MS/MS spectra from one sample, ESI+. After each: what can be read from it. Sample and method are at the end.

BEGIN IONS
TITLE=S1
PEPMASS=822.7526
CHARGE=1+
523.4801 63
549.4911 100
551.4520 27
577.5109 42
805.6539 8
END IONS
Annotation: Ion formula C51H100NO6+; adduct and structure open. A better scan would help confirm this. Eluted at 27.6 min.

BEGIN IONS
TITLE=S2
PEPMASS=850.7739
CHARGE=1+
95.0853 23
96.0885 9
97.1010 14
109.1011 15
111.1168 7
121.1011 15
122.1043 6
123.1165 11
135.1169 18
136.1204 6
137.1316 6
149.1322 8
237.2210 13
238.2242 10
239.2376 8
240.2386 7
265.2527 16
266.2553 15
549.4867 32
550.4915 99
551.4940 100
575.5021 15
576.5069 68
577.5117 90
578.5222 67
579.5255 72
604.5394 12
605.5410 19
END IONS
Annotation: Ion formula C53H102NO6+; adduct and structure open. What was isolated is the M+2 isotope of that ion. Eluted at 27.6 min.

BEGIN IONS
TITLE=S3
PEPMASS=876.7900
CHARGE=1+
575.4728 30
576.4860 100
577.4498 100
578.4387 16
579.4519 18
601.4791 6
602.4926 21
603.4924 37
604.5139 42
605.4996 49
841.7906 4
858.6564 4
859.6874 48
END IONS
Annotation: Best ion formula, uncertain: C55H104NO6+. What was isolated is the M+2 isotope of that ion. Eluted at 27.6 min.

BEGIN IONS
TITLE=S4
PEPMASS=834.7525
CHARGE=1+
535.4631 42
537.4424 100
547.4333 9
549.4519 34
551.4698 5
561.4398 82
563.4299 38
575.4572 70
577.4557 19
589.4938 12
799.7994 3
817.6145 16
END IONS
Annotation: Ion formula C52H100NO6+; adduct and structure open. A better scan would help confirm this. Much of the strong signal is not assigned to this ion. Eluted at 27.5 min.

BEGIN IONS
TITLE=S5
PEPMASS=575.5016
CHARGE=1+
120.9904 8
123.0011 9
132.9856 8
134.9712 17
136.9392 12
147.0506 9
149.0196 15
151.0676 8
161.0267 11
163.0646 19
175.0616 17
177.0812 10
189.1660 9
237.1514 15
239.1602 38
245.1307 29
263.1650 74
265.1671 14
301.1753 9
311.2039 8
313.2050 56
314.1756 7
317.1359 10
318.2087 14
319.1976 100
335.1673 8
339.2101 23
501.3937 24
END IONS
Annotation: Ion formula C37H67O4+; adduct and structure open. A better scan would help confirm this. Much of the strong signal is not assigned to this ion. Eluted at 27.3 min.

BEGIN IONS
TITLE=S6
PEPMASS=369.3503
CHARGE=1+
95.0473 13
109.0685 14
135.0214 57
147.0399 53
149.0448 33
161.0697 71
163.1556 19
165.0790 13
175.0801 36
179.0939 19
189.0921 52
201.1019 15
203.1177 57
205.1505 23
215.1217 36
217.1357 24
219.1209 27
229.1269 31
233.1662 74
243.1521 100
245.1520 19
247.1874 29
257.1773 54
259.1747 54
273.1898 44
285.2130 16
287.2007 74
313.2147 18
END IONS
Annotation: Ion formula C27H45+; adduct and structure open. A better scan would help confirm this. Much of the strong signal is not assigned to this ion. Eluted at 27.5 min.

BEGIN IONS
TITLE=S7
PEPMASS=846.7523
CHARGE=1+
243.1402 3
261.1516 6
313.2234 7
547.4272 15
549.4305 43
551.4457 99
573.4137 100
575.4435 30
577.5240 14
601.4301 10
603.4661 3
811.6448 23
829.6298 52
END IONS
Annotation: Ion formula C53H100NO6+; adduct and structure open. A better scan would help confirm this. Much of the strong signal is not assigned to this ion. Eluted at 27.4 min.

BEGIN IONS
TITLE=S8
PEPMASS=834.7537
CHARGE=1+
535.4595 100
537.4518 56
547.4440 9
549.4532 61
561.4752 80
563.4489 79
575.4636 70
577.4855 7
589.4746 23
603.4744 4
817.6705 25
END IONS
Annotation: Ion formula C52H100NO6+; adduct and structure open. Likely class: Glycerolipids. A better scan would help confirm this. Confidence 0.98. Eluted at 27.3 min.

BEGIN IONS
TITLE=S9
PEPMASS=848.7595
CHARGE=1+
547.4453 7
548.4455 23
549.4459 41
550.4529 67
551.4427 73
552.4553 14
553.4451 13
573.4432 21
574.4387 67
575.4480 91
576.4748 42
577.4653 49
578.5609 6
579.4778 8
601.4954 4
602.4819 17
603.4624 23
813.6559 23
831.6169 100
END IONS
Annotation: Ion formula C53H100NO6+; adduct and structure open. What was isolated is the M+2 isotope of that ion. Eluted at 27.2 min.

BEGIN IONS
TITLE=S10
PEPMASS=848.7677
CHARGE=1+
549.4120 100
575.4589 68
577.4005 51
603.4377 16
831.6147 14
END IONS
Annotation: Best ion formula, uncertain: C53H102NO6+. Much of the strong signal is not assigned to this ion. Eluted at 27.5 min.

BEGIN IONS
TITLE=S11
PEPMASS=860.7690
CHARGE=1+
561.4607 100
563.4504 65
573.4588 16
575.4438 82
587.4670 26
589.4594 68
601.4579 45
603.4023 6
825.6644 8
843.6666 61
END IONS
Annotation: Ion formula C54H102NO6+; adduct and structure open. A better scan would help confirm this. Much of the strong signal is not assigned to this ion. Eluted at 27.3 min.

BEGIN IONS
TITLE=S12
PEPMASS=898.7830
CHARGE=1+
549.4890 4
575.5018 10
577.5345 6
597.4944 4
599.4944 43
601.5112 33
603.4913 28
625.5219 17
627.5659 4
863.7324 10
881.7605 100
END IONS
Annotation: Losses from the precursor: NH3 to 881.7605. C57H104NO6+; most likely C57H100O6 as [M+NH4]+. No structure assigned. Confidence 0.81. Eluted at 27.4 min.

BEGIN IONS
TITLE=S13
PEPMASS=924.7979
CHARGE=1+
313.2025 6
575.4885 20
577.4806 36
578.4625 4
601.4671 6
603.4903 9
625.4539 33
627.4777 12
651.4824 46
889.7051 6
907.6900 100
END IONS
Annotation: Ion formula C59H106NO6+; adduct and structure open. A better scan would help confirm this. Much of the strong signal is not assigned to this ion. Eluted at 27.4 min.

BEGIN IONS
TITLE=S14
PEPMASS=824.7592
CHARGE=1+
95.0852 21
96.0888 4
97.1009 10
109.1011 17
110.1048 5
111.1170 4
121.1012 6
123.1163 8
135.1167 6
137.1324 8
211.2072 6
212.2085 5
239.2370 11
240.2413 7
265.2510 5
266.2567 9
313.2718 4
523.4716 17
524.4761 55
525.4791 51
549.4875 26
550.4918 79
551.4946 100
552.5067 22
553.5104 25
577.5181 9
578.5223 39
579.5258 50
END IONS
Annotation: Best ion formula, uncertain: C51H100NO6+. What was isolated is the M+2 isotope of that ion. Eluted at 27.6 min.

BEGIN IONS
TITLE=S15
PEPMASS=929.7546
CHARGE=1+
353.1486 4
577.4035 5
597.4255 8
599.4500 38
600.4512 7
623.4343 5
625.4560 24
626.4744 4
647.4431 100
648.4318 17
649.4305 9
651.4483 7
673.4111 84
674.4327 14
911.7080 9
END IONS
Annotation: Ion formula C59H102NaO6+; adduct and structure open. A better scan would help confirm this. Much of the strong signal is not assigned to this ion. Eluted at 27.5 min.

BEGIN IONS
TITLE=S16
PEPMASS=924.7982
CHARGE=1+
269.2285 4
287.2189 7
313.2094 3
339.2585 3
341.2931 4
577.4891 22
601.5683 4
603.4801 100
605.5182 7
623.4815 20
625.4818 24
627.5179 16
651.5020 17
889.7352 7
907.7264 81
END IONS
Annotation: Best ion formula, uncertain: C59H106NO6+. Eluted at 27.6 min.

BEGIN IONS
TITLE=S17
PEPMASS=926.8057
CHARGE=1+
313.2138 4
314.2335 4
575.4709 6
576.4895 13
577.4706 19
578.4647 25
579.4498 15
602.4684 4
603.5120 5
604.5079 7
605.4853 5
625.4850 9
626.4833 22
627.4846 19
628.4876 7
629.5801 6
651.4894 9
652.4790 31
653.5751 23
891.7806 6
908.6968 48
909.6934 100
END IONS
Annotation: Ion formula C59H106NO6+; adduct and structure open. What was isolated is the M+2 isotope of that ion. Eluted at 27.4 min.

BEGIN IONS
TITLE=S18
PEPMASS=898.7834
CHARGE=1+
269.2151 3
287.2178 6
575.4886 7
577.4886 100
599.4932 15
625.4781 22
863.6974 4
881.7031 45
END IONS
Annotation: Ion formula C57H104NO6+; adduct and structure open. A better scan would help confirm this. Much of the strong signal is not assigned to this ion. Eluted at 27.5 min.

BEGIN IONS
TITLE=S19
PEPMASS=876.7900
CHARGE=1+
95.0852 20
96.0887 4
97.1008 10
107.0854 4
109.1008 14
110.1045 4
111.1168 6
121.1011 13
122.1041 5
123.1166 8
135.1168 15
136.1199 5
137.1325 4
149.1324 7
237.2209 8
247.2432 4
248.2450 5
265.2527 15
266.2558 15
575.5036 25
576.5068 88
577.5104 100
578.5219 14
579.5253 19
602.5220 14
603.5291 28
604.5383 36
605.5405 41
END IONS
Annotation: Best ion formula, uncertain: C55H104NO6+. What was isolated is the M+2 isotope of that ion. Eluted at 27.6 min.

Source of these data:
Sample origin: Homo sapiens
Instrument: LTQ Velos ETD
Material: blood plasma
Clinical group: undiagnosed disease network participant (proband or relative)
Method: LC-MS/MS lipidomics positive mode
Title: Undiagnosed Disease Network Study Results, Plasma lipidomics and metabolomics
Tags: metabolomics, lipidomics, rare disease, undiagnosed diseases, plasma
